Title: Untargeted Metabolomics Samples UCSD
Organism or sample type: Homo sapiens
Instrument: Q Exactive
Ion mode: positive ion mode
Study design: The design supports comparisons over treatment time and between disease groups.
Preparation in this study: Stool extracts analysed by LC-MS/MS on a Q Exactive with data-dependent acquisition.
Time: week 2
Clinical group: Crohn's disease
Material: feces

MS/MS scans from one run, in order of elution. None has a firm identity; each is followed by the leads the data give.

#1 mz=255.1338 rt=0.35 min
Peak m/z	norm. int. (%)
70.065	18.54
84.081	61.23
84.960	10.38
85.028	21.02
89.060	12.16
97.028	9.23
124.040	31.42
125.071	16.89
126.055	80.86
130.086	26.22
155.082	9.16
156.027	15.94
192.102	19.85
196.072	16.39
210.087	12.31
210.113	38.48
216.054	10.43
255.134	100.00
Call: Ion formula probably C12H19N2O4+. Confidence 0.68.
Candidates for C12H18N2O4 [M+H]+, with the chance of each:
  Pyridosine, Cc1cc(=O)c(O)cn1CCCCC(N)C(=O)O 0.14
  none of these 0.86
Assigned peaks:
  255.134 precursor
  210.113 C11H16NO3+ loss of CH3NO
  196.072 C10H12O4+•
  192.102 C11H14NO2+ loss of CH5NO2
  155.082 C7H11N2O2+
  130.086 C6H12NO2+
  126.055 C6H8NO2+
  125.071 C6H9N2O+
  124.040 C6H6NO2+
  97.028 C5H5O2+
  89.060 C4H9O2+
  85.028 C4H5O2+
  84.081 C5H10N+
  70.065 C4H8N+

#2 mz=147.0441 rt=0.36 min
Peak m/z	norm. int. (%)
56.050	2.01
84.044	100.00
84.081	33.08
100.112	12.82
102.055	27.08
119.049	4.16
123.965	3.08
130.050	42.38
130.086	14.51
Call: Fragments with one fitting formula: 84.081 C5H10N+, 84.044 C4H6NO+. Formula: undetermined. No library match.

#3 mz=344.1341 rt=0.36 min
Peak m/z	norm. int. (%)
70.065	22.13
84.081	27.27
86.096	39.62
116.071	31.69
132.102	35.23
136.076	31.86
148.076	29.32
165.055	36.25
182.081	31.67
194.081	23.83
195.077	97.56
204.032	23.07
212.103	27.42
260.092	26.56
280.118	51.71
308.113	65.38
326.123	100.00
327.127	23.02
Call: Likely N-Fructosyl tyrosine, O=C(O)C(Cc1ccc(O)cc1)NCC1(O)OC(CO)C(O)C1O or a close isomer (C15H21NO8, [M+H]+). Confidence 0.83.
Candidates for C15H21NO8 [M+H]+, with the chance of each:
  N-Fructosyl tyrosine, O=C(O)C(Cc1ccc(O)cc1)NCC1(O)OC(CO)C(O)C1O 0.32
  N-(1-deoxy-fructopyranos-1-yl)-tyrosine betaine, O=C(O)C(Cc1ccc(O)cc1)NCC1(O)OCC(O)C(O)C1O 0.25
  O=C(O)C(Cc1ccc(O)cc1)NCC(=O)C(O)C(O)C(O)CO 0.06
  none of these 0.37
Assigned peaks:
  326.123 C15H20NO7+ loss of H2O
  308.113 C15H18NO6+ loss of 2 H2O
  280.118 C14H18NO5+ loss of CH2O2 + H2O
  260.092 C14H14NO4+ loss of CH8O4
  194.081 C10H12NO3+
  182.081 C9H12NO3+
  165.055 C9H9O3+
  148.076 C9H10NO+
  136.076 C8H10NO+
  132.102 C6H14NO2+
  116.071 C5H10NO2+
  86.096 C5H12N+
  84.081 C5H10N+
  70.065 C4H8N+

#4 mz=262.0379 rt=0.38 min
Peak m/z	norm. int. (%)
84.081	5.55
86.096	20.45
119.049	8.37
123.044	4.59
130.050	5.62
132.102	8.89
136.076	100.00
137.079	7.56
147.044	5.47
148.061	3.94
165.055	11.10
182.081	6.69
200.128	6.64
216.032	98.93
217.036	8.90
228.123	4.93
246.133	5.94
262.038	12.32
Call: [M+H]+ of C9H11NO6S, probably tyrosine O-sulfate, NC(Cc1ccc(OS(=O)(=O)O)cc1)C(=O)O. Confidence 0.73.
Candidates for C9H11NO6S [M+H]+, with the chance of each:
  tyrosine O-sulfate, NC(Cc1ccc(OS(=O)(=O)O)cc1)C(=O)O 0.73
  N-sulfotyrosine, O=C(O)C(Cc1ccc(O)cc1)NS(=O)(=O)O 0.05
  none of these 0.22
Assigned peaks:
  262.038 precursor
  216.032 C8H10NO4S+ loss of CH2O2
  182.081 C9H12NO3+ from *Oc1ccc(CC(N)C(=O)O)cc1
  165.055 C9H9O3+ loss of H3NO3S
  136.076 C8H10NO+ tyrosine immonium
  130.050 C5H8NO3+
  123.044 C7H7O2+
  119.049 C8H7O+
  84.081 C5H10N+

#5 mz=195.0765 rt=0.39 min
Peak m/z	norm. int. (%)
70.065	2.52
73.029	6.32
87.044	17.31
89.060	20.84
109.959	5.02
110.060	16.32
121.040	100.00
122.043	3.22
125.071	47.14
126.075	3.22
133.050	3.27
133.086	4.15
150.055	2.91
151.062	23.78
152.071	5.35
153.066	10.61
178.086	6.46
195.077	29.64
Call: Likely formula C9H10N2O3 ([M+H]+, ion C9H11N2O3+). Confidence 0.82.
Assigned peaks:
  195.077 precursor
  153.066 C7H9N2O2+ loss of C2H2O
  152.071 C8H10NO2+ loss of HNCO
  125.071 C6H9N2O+ loss of C3H2O2
  121.040 C6H5N2O+ loss of C3H6O2
  110.060 C6H8NO+ loss of C3H3NO2
  87.044 C4H7O2+
  73.029 C3H5O2+

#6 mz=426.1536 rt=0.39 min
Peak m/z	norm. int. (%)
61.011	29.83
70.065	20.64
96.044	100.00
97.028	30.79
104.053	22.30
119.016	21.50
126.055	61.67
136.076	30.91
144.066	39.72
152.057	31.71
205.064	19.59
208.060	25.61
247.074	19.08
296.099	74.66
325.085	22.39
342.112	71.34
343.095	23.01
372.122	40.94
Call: Likely formula C15H27N3O9S ([M+H]+, ion C15H28N3O9S+). A better scan would help confirm this. Confidence 0.89.
Assigned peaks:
  372.122 C15H22N3O6S+ loss of 3 H2O
  343.095 C14H19N2O6S+ loss of CH9NO3
  342.112 C14H20N3O5S+ loss of CH8O4
  325.085 C14H17N2O5S+
  296.099 C10H18NO9+
  247.074 C9H15N2O4S+
  208.060 C10H10NO4+
  144.066 C6H10NO3+
  136.076 C8H10NO+
  126.055 C6H8NO2+
  119.016 C4H7O2S+
  104.053 C4H10NS+
  97.028 C5H5O2+
  96.044 C5H6NO+
  70.065 C4H8N+
  61.011 C2H5S+

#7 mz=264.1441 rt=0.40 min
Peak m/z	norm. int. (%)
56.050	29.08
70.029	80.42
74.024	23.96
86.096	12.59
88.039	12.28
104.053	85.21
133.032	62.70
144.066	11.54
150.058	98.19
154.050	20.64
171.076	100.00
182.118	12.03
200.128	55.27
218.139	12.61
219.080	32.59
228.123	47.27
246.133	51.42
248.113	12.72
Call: The ion is C11H22NO6+. A better scan would help confirm this. Some main peaks are unassigned, so the spectrum may be mixed.

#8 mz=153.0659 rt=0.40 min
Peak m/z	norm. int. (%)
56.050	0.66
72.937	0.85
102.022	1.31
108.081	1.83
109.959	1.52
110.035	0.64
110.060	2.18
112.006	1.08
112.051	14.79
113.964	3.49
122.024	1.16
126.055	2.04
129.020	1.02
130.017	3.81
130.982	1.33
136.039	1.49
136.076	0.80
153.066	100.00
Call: The ion is C7H9N2O2+.

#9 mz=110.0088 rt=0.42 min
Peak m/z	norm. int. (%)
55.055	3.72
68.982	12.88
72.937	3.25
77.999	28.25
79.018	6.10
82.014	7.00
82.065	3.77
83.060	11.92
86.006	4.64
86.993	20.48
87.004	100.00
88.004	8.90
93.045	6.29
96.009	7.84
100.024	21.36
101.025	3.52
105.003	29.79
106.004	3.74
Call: Probably not a sample metabolite as such: magnesium adduct ion, MgC3H4NO2+. Confidence 0.94.

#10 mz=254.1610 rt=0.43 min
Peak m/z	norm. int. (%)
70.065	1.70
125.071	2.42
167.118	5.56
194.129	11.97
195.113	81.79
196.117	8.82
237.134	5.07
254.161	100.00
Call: Tentatively Verpacamide A, NC(N)=NCCCC1NC(=O)C2CCCN2C1=O or a related isomer (C11H19N5O2, [M+H]+). Class: Carboxylic acids and derivatives. Confidence 0.60.
Candidates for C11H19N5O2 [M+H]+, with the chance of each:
  Verpacamide A, NC(N)=NCCCC1NC(=O)C2CCCN2C1=O 0.60
  none of these 0.40
Assigned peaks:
  254.161 precursor
  237.134 C11H17N4O2+ loss of NH3
  195.113 C10H15N2O2+ loss of CH5N3
  194.129 C10H16N3O+ loss of CH4N2O
  167.118 C9H15N2O+ loss of C2H5N3O

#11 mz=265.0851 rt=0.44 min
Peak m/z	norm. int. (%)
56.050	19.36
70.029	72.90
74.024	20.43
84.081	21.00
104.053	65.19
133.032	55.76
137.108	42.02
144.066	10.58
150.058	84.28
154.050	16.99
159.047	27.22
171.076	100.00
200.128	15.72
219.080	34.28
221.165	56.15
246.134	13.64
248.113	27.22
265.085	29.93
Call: [M+H]+ of C9H16N2O5S, probably CSCCC(NC(=O)CC(N)C(=O)O)C(=O)O. Confidence 0.76.
Candidates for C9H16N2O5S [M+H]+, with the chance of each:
  CSCCC(NC(=O)CC(N)C(=O)O)C(=O)O 0.76
  none of these 0.24
Assigned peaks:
  265.085 precursor
  219.080 C8H15N2O3S+ loss of CH2O2
  171.076 C7H11N2O3+ loss of C2H6O2S
  159.047 C7H11O2S+
  154.050 C7H8NO3+
  150.058 C5H12NO2S+ from *NC(CCSC)C(=O)O
  144.066 C6H10NO3+
  137.108 C8H13N2+
  133.032 C5H9O2S+ from *C(CCSC)C(=O)O
  104.053 C4H10NS+
  84.081 C5H10N+
  74.024 C2H4NO2+
  70.029 C3H4NO+
  56.050 C3H6N+

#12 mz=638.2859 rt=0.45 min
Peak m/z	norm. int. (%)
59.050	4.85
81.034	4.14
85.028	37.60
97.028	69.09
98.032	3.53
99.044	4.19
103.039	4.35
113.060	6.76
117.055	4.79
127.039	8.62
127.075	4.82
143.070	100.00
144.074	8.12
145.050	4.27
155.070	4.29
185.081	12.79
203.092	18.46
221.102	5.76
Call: Likely formula C24H44O18 ([M+NH4]+, ion C24H48NO18+). Confidence 0.89.
Assigned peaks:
  221.102 C9H17O6+
  203.092 C9H15O5+
  185.081 C9H13O4+
  155.070 C8H11O3+
  145.050 C6H9O4+
  143.070 C7H11O3+
  127.075 C7H11O2+
  127.039 C6H7O3+
  117.055 C5H9O3+
  113.060 C6H9O2+
  103.039 C4H7O3+
  99.044 C5H7O2+
  97.028 C5H5O2+
  85.028 C4H5O2+
  81.034 C5H5O+
  59.050 C3H7O+

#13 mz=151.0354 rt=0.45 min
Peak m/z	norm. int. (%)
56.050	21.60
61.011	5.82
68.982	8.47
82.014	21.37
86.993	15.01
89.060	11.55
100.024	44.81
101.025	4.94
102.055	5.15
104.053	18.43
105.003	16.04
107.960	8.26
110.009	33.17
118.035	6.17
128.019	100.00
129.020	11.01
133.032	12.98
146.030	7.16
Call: Probably not a sample metabolite as such: magnesium adduct ion, MgC5H7N2O2+. A better scan would help confirm this. Confidence 0.77.

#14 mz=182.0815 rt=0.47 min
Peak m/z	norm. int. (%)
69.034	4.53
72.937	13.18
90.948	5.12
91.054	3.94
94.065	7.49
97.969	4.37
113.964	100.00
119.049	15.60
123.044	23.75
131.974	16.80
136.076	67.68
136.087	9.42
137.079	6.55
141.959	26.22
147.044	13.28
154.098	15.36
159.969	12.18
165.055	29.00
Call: The ion is C9H12NO3+.

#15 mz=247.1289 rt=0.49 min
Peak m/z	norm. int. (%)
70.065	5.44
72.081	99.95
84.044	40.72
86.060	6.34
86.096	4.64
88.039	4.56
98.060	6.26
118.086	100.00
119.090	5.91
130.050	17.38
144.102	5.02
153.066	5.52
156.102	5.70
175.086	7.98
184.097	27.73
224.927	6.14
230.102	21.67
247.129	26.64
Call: Tentatively gamma-glutamylvaline, CC(C)C(NC(=O)CCC(N)C(=O)O)C(=O)O (C10H18N2O5, [M+H]+). Confidence 0.68.
Candidates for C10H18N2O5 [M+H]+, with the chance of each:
  gamma-glutamylvaline, CC(C)C(NC(=O)CCC(N)C(=O)O)C(=O)O 0.68
  2-amino-5-[[(1S)-1-carboxybutyl]amino]-5-oxopentanoic acid, CCCC(NC(=O)CCC(N)C(=O)O)C(=O)O 0.04
  none of these 0.28
Assigned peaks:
  247.129 precursor
  230.102 C10H16NO5+ loss of NH3
  184.097 C9H14NO3+ loss of CH5NO2
  175.086 C10H11N2O+ loss of H8O4
  156.102 C8H14NO2+ loss of C2H5NO3
  153.066 C7H9N2O2+ loss of C3H10O3
  144.102 C7H14NO2+
  130.050 C5H8NO3+
  118.086 C5H12NO2+
  98.060 C5H8NO+
  88.039 C3H6NO2+
  86.096 C5H12N+
  86.060 C4H8NO+
  84.044 C4H6NO+
  72.081 C4H10N+
  70.065 C4H8N+

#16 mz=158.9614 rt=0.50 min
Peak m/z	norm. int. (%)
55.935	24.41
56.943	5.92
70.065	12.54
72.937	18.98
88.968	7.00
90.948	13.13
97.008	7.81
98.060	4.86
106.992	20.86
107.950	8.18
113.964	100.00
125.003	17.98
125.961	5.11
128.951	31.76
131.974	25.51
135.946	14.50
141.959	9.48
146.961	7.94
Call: Reads as inorganic or metal-containing ion. Confidence 0.80.

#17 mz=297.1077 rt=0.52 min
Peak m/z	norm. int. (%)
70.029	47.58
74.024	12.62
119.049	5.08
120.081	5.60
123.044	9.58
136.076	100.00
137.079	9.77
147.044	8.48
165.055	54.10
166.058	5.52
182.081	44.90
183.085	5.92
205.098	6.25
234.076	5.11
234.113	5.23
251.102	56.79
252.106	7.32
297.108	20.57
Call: Tentatively NC(CC(=O)NC(Cc1ccc(O)cc1)C(=O)O)C(=O)O (C13H16N2O6, [M+H]+). Confidence 0.62.
Candidates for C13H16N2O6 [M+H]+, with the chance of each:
  NC(CC(=O)NC(Cc1ccc(O)cc1)C(=O)O)C(=O)O 0.62
  Aspartyltyrosine, NC(CC(=O)O)C(=O)NC(Cc1ccc(O)cc1)C(=O)O 0.09
  none of these 0.29
Assigned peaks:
  297.108 precursor
  251.102 C12H15N2O4+ loss of CH2O2
  234.076 C12H12NO4+ loss of CH5NO2
  205.098 C11H13N2O2+ loss of C2H4O4
  182.081 C9H12NO3+
  165.055 C9H9O3+
  147.044 C9H7O2+
  136.076 C8H10NO+
  123.044 C7H7O2+
  120.081 C8H10N+
  119.049 C8H7O+
  74.024 C2H4NO2+
  70.029 C3H4NO+

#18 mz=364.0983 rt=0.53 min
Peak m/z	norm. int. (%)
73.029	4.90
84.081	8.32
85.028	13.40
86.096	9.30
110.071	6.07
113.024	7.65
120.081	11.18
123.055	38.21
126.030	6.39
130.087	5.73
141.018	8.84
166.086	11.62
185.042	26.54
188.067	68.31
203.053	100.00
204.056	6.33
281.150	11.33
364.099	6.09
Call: Ion formula probably C12H18N3O10+. Confidence 0.61.
Candidates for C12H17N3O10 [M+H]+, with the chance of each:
  O=C(O)C1OC(OCCn2c([N+](=O)[O-])cnc2CO)C(O)C(O)C1O 0.39
  O=C(O)C1OC(OCc2ncc([N+](=O)[O-])n2CCO)C(O)C(O)C1O (in silico) 0.04
  none of these 0.57
Assigned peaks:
  364.099 precursor
  203.053 C6H9N3O5+•
  188.067 C6H10N3O4+
  185.042 C6H7N3O4+•
  166.086 C9H12NO2+
  141.018 C6H5O4+
  130.087 C6H12NO2+
  126.030 C4H4N3O2+
  123.055 C6H7N2O+
  120.081 C8H10N+
  113.024 C5H5O3+
  110.071 C5H8N3+
  86.096 C5H12N+
  85.028 C4H5O2+
  84.081 C5H10N+
  73.029 C3H5O2+

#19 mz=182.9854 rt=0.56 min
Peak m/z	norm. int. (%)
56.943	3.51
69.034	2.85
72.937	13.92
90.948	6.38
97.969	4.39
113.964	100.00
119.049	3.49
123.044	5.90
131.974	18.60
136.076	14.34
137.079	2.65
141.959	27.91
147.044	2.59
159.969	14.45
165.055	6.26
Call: Reads as inorganic or metal-containing ion. Confidence 0.80.

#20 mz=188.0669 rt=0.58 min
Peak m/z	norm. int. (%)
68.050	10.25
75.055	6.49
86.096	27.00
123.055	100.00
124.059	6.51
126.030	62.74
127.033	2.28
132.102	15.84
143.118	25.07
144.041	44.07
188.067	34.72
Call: The ion is C6H10N3O4+.

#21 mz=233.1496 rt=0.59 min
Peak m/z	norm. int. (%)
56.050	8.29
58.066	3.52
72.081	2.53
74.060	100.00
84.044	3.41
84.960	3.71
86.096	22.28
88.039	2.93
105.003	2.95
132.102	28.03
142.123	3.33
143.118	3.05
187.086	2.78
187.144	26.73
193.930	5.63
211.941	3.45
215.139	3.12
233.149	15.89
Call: Likely formula C10H20N2O4 ([M+H]+, ion C10H21N2O4+). Confidence 0.96.
Candidates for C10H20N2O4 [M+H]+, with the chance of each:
  Threonylleucine, CC(C)CC(NC(=O)C(N)C(C)O)C(=O)O 0.30
  Thr-Ile, CCC(C)C(NC(=O)C(N)C(C)O)C(=O)O 0.10
  none of these 0.60
Assigned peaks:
  233.149 precursor
  187.144 C9H19N2O2+ loss of CH2O2
  132.102 C6H14NO2+
  86.096 C5H12N+
  74.060 C3H8NO+
  56.050 C3H6N+

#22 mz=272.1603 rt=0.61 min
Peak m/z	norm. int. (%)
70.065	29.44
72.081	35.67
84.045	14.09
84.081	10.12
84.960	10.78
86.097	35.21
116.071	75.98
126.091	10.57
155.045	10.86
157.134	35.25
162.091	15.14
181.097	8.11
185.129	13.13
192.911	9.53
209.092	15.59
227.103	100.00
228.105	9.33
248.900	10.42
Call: Likely formula C12H21N3O4 ([M+H]+, ion C12H22N3O4+). Confidence 0.84.
Assigned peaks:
  227.103 C10H15N2O4+ loss of C2H7N
  209.092 C10H13N2O3+ loss of C2H9NO
  185.129 C9H17N2O2+ loss of C3H5NO2
  181.097 C9H13N2O2+ loss of C3H9NO2
  162.091 C10H12NO+
  157.134 C8H17N2O+
  155.045 C6H7N2O3+
  126.091 C7H12NO+
  116.071 C5H10NO2+
  86.097 C5H12N+
  84.081 C5H10N+
  84.045 C4H6NO+
  72.081 C4H10N+
  70.065 C4H8N+

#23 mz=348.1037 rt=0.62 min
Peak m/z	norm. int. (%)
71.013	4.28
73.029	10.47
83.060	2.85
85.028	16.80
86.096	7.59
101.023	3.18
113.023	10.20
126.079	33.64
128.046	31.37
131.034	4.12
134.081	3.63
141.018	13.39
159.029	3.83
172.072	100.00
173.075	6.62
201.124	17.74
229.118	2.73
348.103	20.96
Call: Likely Cc1ncc([N+](=O)[O-])n1CCOC1OC(C(=O)O)C(O)C(O)C1O or a close isomer (C12H17N3O9, [M+H]+). Class: Organooxygen compounds. Confidence 0.77.
Candidates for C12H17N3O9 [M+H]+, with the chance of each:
  Cc1ncc([N+](=O)[O-])n1CCOC1OC(C(=O)O)C(O)C(O)C1O 0.77
  none of these 0.23
Assigned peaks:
  348.103 precursor
  201.124 C9H17N2O3+
  172.072 C6H10N3O3+
  141.018 C6H5O4+
  131.034 C5H7O4+
  128.046 C4H6N3O2+
  113.023 C5H5O3+
  86.096 C5H12N+
  85.028 C4H5O2+
  73.029 C3H5O2+
  71.013 C3H3O2+

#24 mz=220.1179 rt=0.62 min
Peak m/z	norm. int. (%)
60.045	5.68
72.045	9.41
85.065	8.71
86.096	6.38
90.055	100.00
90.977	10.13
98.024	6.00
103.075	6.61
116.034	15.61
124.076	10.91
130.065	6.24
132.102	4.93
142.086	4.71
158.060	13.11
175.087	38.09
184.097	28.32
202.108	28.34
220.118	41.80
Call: [M+H]+ of C9H17NO5, probably pantothenic acid, CC(C)(CO)C(O)C(=O)NCCC(=O)O. Confidence 0.85.
Candidates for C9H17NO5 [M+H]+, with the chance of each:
  pantothenic acid, CC(C)(CO)C(O)C(=O)NCCC(=O)O 0.85
  none of these 0.15
Assigned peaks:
  220.118 precursor
  202.108 C9H16NO4+ loss of H2O
  184.097 C9H14NO3+ loss of 2 H2O
  142.086 C7H12NO2+ loss of C2H6O3
  132.102 C6H14NO2+ loss of C3H4O3
  130.065 C9H8N+ loss of H10O5
  124.076 C7H10NO+ loss of C2H8O4
  116.034 C4H6NO3+ from *C(=O)NCCC(=O)O
  103.075 C5H11O2+ from *C(O)C(C)(C)CO
  98.024 C4H4NO2+
  90.055 C3H8NO2+
  86.096 C5H12N+
  85.065 C5H9O+
  72.045 C3H6NO+
  60.045 C2H6NO+

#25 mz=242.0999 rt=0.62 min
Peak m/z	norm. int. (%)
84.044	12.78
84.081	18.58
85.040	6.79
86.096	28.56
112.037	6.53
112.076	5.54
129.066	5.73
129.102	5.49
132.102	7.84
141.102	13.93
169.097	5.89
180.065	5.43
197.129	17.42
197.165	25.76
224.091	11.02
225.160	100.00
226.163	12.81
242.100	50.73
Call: The ion is C9H17NNaO5+.
